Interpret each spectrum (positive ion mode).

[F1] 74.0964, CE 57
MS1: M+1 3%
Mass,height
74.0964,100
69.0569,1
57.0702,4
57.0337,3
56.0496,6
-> The ion is C4H12N+. RT 492 s.

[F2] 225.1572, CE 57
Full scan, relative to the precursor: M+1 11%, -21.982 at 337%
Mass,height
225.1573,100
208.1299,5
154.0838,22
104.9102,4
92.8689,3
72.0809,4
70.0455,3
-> [M+Na]+ of C10H22N2O2; a weak lead is CC(C)CC(NCCCCN)C(=O)O or something close to it. RT 493 s.
Fragment ions: m/z 72.0809 C4H10N+; m/z 154.0838 C6H13NNaO2+ loss of C4H9N; m/z 208.1299 C10H19NNaO2+ loss of NH3; m/z 225.1573 C10H22N2NaO2+ (precursor)
Candidates for C10H22N2O2 [M+Na]+, with the chance of each: 68% CC(C)CC(NCCCCN)C(=O)O; 32% other

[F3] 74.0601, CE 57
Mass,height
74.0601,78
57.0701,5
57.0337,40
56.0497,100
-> C3H8NO+; most likely C3H7NO as [M+H]+. No structure assigned. The spectrum may be mixed. RT 494 s.
Fragment ions: m/z 56.0497 C3H6N+ loss of H2O; m/z 57.0337 C3H5O+ loss of NH3; m/z 74.0601 C3H8NO+ (precursor)
Candidates for C3H7NO [M+H]+, with the chance of each: 32% Aminoacetone, CC(=O)CN; 68% other

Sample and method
Organism or sample type: Homo sapiens
Instrument: Thermo Q Exactive HF hybrid Orbitrap
Run details: treatment: mock infection (DMEM only); material: A549 cells; strain: A549; time: 4 days; genotype: Human
Project: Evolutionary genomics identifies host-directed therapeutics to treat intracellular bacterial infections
